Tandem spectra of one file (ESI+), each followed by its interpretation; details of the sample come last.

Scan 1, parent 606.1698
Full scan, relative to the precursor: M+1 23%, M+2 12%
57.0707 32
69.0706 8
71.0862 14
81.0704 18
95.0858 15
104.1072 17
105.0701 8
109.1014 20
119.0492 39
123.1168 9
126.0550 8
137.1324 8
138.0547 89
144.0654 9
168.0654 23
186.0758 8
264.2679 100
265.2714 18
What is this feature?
Small ions: 144.0654 C6H10NO3+, 137.1324 C10H17+, 126.0550 C6H8NO2+, 109.1014 C8H13+, 105.0701 C8H9+, 104.1072 C5H14NO+, 95.0858 C7H11+, 81.0704 C6H9+, 71.0862 C5H11+, 69.0706 C5H9+. Retention 955 s. CE 30.

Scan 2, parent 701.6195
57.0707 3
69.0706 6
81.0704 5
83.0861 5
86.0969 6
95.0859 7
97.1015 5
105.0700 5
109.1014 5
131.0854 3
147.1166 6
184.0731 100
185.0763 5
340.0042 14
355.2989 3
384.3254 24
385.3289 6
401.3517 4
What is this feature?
Small ions: 147.1166 C11H15+, 95.0859 C7H11+, 86.0969 C5H12N+, 83.0861 C6H11+, 69.0706 C5H9+. The spectrum may be mixed. Retention 953 s. CE 30.

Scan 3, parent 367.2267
57.0707 67 C4H9+
69.0706 23 C5H9+
71.0862 20 C5H11+
81.0704 15 C6H9+
83.0860 21 C6H11+
95.0859 21 C7H11+
97.1015 19 C7H13+
109.1013 23 C8H13+
135.1167 13 C10H15+
138.0548 100
147.1166 16 C11H15+
161.1323 13 C12H17+
168.0653 31
255.1010 13
311.1635 20
349.2151 13
353.2103 63
367.2260 19 C24H31O3+ (precursor)
What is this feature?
C24H31O3+; most likely C24H30O3 as [M+H]+. No structure assigned. Retention 953 s. CE 30.

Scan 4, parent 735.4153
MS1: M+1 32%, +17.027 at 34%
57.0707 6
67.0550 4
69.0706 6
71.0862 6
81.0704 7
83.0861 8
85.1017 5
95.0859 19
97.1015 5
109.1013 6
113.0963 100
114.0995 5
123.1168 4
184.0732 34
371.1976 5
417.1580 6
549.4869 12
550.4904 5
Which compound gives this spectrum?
Small ions: 113.0963 C7H13O+, 109.1013 C8H13+, 95.0859 C7H11+, 83.0861 C6H11+, 81.0704 C6H9+, 71.0862 C5H11+. Retention 961 s. CE 30.

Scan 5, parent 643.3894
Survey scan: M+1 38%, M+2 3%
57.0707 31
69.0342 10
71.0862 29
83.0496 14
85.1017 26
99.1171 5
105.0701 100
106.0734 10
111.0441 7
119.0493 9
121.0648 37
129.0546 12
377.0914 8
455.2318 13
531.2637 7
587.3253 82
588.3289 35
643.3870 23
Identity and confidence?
Small ions: 129.0546 C6H9O3+, 121.0648 C8H9O+, 111.0441 C6H7O2+, 105.0701 C8H9+, 99.1171 C7H15+, 85.1017 C6H13+, 83.0496 C5H7O+, 71.0862 C5H11+, 69.0342 C4H5O+. Retention 961 s. CE 30.

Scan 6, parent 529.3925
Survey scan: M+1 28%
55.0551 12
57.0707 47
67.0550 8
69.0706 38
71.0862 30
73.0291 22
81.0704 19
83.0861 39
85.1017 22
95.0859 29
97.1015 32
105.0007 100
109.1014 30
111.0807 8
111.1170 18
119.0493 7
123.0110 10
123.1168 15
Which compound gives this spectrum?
Small ions: 111.1170 C8H15+, 111.0807 C7H11O+, 109.1014 C8H13+, 97.1015 C7H13+, 95.0859 C7H11+, 85.1017 C6H13+, 83.0861 C6H11+, 81.0704 C6H9+, 73.0291 C3H5O2+, 71.0862 C5H11+, 69.0706 C5H9+, 67.0550 C5H7+. Retention 958 s. CE 30.

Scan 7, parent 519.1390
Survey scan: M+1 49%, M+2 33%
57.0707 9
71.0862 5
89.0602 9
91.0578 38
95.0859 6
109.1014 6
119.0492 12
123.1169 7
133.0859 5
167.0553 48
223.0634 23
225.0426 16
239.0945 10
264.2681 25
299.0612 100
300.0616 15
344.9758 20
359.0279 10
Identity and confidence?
Reads as siloxane background ion. Retention 951 s. CE 30.

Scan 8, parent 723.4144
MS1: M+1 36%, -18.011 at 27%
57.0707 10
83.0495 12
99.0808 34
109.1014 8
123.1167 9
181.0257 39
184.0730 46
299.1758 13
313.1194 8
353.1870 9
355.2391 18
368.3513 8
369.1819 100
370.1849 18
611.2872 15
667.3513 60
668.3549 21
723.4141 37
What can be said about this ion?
Small ions: 109.1014 C8H13+, 99.0808 C6H11O+, 83.0495 C5H7O+. Retention 955 s. CE 30.

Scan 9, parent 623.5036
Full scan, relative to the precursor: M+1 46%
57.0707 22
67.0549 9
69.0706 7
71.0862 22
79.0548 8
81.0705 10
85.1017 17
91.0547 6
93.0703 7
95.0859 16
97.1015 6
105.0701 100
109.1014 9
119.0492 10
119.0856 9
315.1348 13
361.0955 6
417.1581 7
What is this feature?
Ranked ion formulas (unconfirmed): C41H67O4+ (80% of fragment height). Assuming C41H67O4+: peaks explained: 119.0856 C9H11+, 119.0492 C8H7O+, 109.1014 C8H13+, 105.0701 C8H9+, 97.1015 C7H13+, 95.0859 C7H11+, 93.0703 C7H9+, 91.0547 C7H7+, 85.1017 C6H13+, 81.0705 C6H9+, 79.0548 C6H7+, 71.0862 C5H11+, 69.0706 C5H9+, 67.0549 C5H7+, 57.0707 C4H9+. Retention 958 s. CE 30.

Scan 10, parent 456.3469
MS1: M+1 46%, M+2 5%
57.0707 100 C4H9+
69.0705 15 C5H9+
71.0862 11 C5H11+
83.0860 12 C6H11+
85.1017 9 C6H13+
95.0859 14 C7H11+
97.1015 12 C7H13+
109.1013 20 C8H13+
111.1171 8 C8H15+
123.1167 15
187.0751 92 C12H11O2+
188.0784 12
215.0699 70 C13H11O3+
216.0734 9
243.1373 10
271.1323 86
272.1356 16
389.3109 15
Identity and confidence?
Best ion formula, uncertain: C29H46NO3+. Retention 956 s. CE 30.

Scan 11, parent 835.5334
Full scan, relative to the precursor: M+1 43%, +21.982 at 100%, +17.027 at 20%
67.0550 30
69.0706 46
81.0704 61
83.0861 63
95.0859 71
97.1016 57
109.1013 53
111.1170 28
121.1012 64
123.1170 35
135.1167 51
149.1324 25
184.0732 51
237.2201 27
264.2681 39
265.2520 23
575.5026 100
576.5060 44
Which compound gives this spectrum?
Small ions: 149.1324 C11H17+, 135.1167 C10H15+, 121.1012 C9H13+, 111.1170 C8H15+, 109.1013 C8H13+, 97.1016 C7H13+, 95.0859 C7H11+, 83.0861 C6H11+, 81.0704 C6H9+, 69.0706 C5H9+, 67.0550 C5H7+. Retention 961 s. CE 30.

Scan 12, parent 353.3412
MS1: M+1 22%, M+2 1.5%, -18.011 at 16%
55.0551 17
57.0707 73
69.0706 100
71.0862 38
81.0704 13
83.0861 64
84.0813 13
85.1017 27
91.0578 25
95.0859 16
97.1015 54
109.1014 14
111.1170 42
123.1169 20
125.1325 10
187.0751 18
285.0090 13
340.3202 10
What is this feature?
Small ions: 125.1325 C9H17+, 111.1170 C8H15+, 109.1014 C8H13+, 97.1015 C7H13+, 95.0859 C7H11+, 85.1017 C6H13+, 84.0813 C5H10N+, 83.0861 C6H11+, 81.0704 C6H9+, 71.0862 C5H11+, 69.0706 C5H9+. Retention 960 s. CE 30.

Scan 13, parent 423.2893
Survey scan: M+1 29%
57.0707 100 C4H9+
69.0706 18 C5H9+
71.0862 12 C5H11+
83.0860 16 C6H11+
85.1016 10 C6H13+
95.0859 13 C7H11+
97.1015 13 C7H13+
109.1013 16 C8H13+
111.1170 12 C8H15+
123.1169 13
255.1008 11
271.1687 10 C18H23O2+
283.1683 7
311.1636 20 C20H23O3+
339.2310 17
367.2259 30
368.2303 12
423.2884 23 C28H39O3+ (precursor)
What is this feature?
Best ion formula, uncertain: C28H39O3+. Retention 954 s. CE 30.

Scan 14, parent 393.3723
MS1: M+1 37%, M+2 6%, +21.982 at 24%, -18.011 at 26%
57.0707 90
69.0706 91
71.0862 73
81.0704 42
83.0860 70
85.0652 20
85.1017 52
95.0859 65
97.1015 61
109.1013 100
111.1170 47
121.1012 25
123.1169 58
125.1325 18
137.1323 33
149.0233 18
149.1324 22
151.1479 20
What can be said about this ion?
Small ions: 151.1479 C11H19+, 149.1324 C11H17+, 137.1323 C10H17+, 125.1325 C9H17+, 121.1012 C9H13+, 111.1170 C8H15+, 109.1013 C8H13+, 97.1015 C7H13+, 95.0859 C7H11+, 85.1017 C6H13+, 85.0652 C5H9O+, 83.0860 C6H11+, 81.0704 C6H9+, 71.0862 C5H11+, 69.0706 C5H9+. Retention 956 s. CE 30.

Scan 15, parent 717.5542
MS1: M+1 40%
86.0969 5 C5H12N+
184.0731 100 C5H15NO4P+
185.0767 4
What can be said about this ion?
C39H78N2O7P+; most likely C39H77N2O7P as [M+H]+. No structure assigned. Retention 957 s. CE 30.

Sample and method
Species: Cricetulus griseus
MS platform: Thermo Q Exactive Orbitrap
Material: Golgi membrane from CHO cells
Extract: acidified chloroform/methanol (1:2)
Sample metadata: chromatography: Reversed phase; ACQUITY BEH C8 column (2.1 × 100 mm, 1.7 µm); Golgi membrane sample
Project: Analysis of short chain phosphatidylcholine (PC) on the Golgi membrane
Accession: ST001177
